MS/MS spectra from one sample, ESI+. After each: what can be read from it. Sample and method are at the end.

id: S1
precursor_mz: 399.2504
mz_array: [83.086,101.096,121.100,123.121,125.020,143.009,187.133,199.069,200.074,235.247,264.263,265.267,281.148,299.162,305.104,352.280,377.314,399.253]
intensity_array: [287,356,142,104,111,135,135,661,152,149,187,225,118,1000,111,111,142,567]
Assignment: By mass alone: 121.100 C9H13+, 101.096 C6H13O+. No formula scored well. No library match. Eluted at 6.1 min.

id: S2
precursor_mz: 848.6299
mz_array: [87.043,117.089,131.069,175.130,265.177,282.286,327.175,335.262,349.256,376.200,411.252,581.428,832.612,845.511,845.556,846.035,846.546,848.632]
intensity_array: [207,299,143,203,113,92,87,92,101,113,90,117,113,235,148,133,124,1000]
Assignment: Best ion formula, uncertain: C42H90NO15+. This scan alone may not settle the call. Eluted at 6.1 min.

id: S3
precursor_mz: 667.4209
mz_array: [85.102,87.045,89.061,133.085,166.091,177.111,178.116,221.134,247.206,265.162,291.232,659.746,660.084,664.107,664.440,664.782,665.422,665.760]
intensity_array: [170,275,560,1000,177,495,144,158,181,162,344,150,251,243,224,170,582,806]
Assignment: By mass alone: 87.045 C4H7O2+, 85.102 C6H13+. No formula scored well. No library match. Eluted at 6.1 min.

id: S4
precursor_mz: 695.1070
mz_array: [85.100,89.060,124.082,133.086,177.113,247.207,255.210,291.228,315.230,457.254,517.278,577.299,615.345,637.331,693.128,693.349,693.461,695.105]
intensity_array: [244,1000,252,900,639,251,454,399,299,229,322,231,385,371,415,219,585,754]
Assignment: By mass alone: 133.086 C6H13O3+, 89.060 C4H9O2+. Commonly read as 133.086 (polyethylene glycol unit), 89.060 (polyethylene glycol unit), though other structures fit. No formula scored well. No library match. Eluted at 6.1 min.

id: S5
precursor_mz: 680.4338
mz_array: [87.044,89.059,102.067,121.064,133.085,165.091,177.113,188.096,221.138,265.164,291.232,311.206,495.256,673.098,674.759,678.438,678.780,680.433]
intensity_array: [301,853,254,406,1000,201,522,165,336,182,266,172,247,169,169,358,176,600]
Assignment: Best ion formula, uncertain: C35H63NNaO10+. This ion alone may not settle the call. Eluted at 6.1 min.
Peaks: 87.044 C4H7O2+; 121.064 C8H9O+; 165.091 C10H13O2+; 265.164 C12H25O6+; 291.232 C19H31O2+; 311.206 C14H31O7+; 495.256 C24H40NaO9+; 680.433 C35H63NNaO10+ precursor

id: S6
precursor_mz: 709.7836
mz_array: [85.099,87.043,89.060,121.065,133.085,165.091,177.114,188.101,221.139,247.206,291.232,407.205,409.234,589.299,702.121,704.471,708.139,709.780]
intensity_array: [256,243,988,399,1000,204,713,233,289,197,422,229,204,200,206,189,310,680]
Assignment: By mass alone: 165.091 C10H13O2+, 121.065 C8H9O+, 87.043 C4H7O2+. No formula scored well. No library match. Eluted at 6.1 min.

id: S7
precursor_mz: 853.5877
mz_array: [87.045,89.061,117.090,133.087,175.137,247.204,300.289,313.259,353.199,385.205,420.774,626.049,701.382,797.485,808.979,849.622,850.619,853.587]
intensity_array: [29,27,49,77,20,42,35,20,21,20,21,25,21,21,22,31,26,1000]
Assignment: Best ion formula, uncertain: C42H86NaO15+. This ion alone may not settle the call. Eluted at 6.1 min.

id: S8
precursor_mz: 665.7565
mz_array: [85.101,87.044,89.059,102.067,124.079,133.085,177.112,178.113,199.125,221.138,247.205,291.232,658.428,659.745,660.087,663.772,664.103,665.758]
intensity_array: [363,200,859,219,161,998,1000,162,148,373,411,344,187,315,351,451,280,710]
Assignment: By mass alone: 89.059 C4H9O2+, 87.044 C4H7O2+, 85.101 C6H13+. Commonly read as 89.059 (polyethylene glycol unit), though other structures fit. No formula scored well. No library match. Eluted at 6.1 min.

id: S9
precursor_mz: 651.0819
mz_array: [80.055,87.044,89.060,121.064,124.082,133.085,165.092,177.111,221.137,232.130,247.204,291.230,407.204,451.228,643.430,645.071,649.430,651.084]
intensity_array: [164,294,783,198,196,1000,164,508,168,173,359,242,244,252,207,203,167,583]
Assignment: By mass alone: 89.060 C4H9O2+, 87.044 C4H7O2+. Commonly read as 89.060 (polyethylene glycol unit), though other structures fit. No formula scored well. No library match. Eluted at 6.1 min.

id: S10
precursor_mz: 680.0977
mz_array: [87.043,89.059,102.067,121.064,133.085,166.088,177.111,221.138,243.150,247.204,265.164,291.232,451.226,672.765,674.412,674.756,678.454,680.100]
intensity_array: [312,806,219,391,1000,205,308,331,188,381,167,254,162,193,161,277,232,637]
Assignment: By mass alone: 89.059 C4H9O2+, 87.043 C4H7O2+. Commonly read as 89.059 (polyethylene glycol unit), though other structures fit. No formula scored well. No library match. Eluted at 6.1 min.

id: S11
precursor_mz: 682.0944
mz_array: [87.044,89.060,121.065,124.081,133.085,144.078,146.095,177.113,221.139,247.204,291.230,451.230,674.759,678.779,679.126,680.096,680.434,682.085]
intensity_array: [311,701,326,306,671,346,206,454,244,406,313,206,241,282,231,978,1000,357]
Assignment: By mass alone: 121.065 C8H9O+, 89.060 C4H9O2+, 87.044 C4H7O2+. Commonly read as 89.060 (polyethylene glycol unit), though other structures fit. No formula scored well. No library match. Eluted at 6.1 min.

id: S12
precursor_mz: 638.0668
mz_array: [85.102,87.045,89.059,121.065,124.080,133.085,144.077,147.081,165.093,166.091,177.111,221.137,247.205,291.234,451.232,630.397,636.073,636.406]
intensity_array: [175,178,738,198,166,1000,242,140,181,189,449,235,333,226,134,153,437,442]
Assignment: By mass alone: 121.065 C8H9O+, 89.059 C4H9O2+. Commonly read as 89.059 (polyethylene glycol unit), though other structures fit. No formula scored well. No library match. Eluted at 6.1 min.

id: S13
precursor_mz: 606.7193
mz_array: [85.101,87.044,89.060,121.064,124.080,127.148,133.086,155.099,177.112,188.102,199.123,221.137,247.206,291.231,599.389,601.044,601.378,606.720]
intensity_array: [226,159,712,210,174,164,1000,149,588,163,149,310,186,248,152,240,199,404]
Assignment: By mass alone: 133.086 C6H13O3+, 127.148 C9H19+, 89.060 C4H9O2+, 87.044 C4H7O2+, 85.101 C6H13+. Commonly read as 133.086 (polyethylene glycol unit), 89.060 (polyethylene glycol unit), though other structures fit. No formula scored well. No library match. Eluted at 6.1 min.

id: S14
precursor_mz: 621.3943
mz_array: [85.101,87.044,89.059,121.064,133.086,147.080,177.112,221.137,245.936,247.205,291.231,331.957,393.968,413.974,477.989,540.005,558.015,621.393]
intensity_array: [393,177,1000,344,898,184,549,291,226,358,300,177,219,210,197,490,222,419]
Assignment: By mass alone: 133.086 C6H13O3+, 89.059 C4H9O2+, 87.044 C4H7O2+, 85.101 C6H13+. Commonly read as 133.086 (polyethylene glycol unit), 89.059 (polyethylene glycol unit), though other structures fit. Ranked ion formulas (unconfirmed): C30H57N2O11+ (58% of fragment height). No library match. Eluted at 6.1 min.

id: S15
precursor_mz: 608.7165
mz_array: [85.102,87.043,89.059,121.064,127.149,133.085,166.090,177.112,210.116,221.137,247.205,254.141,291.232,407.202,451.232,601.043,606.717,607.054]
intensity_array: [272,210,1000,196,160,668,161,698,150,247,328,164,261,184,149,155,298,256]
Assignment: By mass alone: 127.149 C9H19+, 89.059 C4H9O2+, 87.043 C4H7O2+, 85.102 C6H13+. Commonly read as 89.059 (polyethylene glycol unit), though other structures fit. No formula scored well. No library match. Eluted at 6.1 min.

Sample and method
Species: Homo sapiens
Acquired on: maXis
Study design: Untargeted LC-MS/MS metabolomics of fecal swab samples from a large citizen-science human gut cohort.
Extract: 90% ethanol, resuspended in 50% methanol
Clinical group: healthy
Material: feces
Study: AmericanGut3K dataset
MassIVE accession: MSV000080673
